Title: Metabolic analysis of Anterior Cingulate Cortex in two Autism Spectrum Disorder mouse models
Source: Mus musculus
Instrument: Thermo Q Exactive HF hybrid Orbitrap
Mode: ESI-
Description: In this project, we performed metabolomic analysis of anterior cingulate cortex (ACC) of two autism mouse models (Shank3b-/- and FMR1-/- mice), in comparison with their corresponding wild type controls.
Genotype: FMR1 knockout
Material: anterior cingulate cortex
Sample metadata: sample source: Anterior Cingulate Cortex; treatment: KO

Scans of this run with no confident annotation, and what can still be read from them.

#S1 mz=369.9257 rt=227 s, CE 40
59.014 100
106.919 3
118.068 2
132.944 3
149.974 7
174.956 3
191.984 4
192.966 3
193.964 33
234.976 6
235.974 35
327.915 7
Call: Likely inorganic or metal-containing ion. Estimated probability 0.80.

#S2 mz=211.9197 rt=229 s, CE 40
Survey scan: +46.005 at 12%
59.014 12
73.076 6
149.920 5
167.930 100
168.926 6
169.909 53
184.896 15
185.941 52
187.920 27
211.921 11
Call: Likely inorganic or metal-containing ion. Estimated probability 0.80.

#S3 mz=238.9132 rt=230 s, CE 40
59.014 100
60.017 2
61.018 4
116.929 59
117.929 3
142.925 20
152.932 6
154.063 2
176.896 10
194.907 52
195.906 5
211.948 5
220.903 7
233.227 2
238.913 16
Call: Likely inorganic or metal-containing ion. Estimated probability 0.80. The spectrum may be mixed.

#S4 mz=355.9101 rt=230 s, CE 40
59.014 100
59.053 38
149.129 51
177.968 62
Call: Likely inorganic or metal-containing ion. A better scan would help confirm this. Estimated probability 0.78.

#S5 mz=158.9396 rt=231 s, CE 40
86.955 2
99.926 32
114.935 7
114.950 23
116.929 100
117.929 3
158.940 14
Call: Likely inorganic or metal-containing ion. Estimated probability 0.80.

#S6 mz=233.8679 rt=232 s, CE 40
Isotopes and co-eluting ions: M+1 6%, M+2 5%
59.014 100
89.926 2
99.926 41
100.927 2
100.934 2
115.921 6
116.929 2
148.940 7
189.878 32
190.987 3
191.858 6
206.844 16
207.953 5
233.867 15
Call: Likely inorganic or metal-containing ion. Estimated probability 0.80.

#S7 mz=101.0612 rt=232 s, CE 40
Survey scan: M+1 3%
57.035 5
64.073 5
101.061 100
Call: Likely formula C5H10O2 ([M-H]-, ion C5H9O2-). A better scan would help confirm this. Estimated probability 0.88.
Possible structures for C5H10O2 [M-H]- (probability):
  isovalerate, CC(C)CC(=O)O, p=0.10
  2-methylbutanoate, CCC(C)C(=O)O, p=0.03
  Pivalic acid, CC(C)(C)C(=O)O, p=0.03
  other, p=0.84
Peak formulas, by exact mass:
  57.035: C3H5O- (C2H4O lost)
  101.061: C5H9O2- (precursor)

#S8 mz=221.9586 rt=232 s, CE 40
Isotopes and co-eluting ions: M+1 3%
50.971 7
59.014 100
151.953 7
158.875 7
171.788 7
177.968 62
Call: Precursor loses CO2 to 177.968.

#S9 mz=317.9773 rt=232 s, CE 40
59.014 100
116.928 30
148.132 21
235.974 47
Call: Probably not a sample metabolite as such: salt cluster ion, C6H11NO8PNaK-. Estimated probability 0.84.

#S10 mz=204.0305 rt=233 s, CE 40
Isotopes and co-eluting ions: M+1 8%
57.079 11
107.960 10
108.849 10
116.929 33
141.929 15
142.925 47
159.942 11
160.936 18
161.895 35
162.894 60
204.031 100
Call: Likely inorganic or metal-containing ion. Estimated probability 0.80.

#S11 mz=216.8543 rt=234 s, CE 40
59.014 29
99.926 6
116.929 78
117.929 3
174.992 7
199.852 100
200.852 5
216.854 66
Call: Likely inorganic or metal-containing ion. Estimated probability 0.80.

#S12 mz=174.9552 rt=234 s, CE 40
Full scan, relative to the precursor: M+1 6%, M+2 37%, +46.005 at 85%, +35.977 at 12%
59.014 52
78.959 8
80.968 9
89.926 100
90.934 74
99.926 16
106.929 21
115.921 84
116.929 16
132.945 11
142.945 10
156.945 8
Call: Likely inorganic or metal-containing ion. Estimated probability 0.80.

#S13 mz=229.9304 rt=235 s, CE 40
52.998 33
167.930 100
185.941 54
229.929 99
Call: Likely inorganic or metal-containing ion. A better scan would help confirm this. Estimated probability 0.78.

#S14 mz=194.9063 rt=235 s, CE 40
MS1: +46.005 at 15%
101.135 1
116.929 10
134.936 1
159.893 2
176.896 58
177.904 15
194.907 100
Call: Likely inorganic or metal-containing ion. Estimated probability 0.80.

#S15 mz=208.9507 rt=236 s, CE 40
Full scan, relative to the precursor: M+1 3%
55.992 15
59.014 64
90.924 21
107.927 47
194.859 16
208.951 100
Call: Likely inorganic or metal-containing ion. A better scan would help confirm this. Estimated probability 0.78.
